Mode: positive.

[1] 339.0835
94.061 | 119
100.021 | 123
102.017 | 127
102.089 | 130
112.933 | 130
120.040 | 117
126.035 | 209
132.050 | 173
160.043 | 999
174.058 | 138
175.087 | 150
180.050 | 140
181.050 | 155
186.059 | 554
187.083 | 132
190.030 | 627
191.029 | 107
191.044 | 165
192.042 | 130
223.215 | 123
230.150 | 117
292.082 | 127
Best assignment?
[M+H]+ of C15H18N2O3S2; a weak lead is Pyochelin Methyl Ester, COC(=O)C1CSC(C2CSC(c3ccccc3O)=N2)N1C or something close to it. Retention 390 s.

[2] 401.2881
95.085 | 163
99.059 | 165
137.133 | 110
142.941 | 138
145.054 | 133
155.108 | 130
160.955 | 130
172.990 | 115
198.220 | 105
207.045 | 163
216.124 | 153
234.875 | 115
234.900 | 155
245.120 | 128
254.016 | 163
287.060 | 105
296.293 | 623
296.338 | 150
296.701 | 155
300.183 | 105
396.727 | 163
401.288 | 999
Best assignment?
Low-mass fragments fit 155.108 C9H15O2+, 137.133 C10H17+, 95.085 C7H11+. Formula: undetermined. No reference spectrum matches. Retention 410 s.

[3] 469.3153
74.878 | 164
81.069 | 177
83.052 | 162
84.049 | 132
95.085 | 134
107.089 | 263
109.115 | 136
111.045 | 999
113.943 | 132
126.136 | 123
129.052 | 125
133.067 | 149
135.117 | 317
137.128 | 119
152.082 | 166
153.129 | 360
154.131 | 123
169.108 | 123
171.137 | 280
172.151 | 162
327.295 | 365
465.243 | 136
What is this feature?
Ion formula probably C26H45O7+. Much of the strong signal is not assigned to this ion. Retention 421 s.

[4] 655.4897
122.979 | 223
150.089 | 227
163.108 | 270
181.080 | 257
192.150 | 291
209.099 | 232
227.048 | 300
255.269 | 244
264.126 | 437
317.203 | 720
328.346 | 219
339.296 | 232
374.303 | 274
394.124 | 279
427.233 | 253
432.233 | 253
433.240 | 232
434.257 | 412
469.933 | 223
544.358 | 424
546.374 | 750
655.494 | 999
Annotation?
Ion formula probably C39H68NaO6+. This spectrum alone may not be enough to confirm it. Much of the strong signal is not assigned to this ion. Retention 679 s.

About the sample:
Organism listed for the study: Homo sapiens
Acquired on: maXis
Preparation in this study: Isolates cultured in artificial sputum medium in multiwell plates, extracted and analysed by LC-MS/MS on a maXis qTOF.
Medium: artificial sputum medium
Material: culture
Title: CF Strains ASM Media
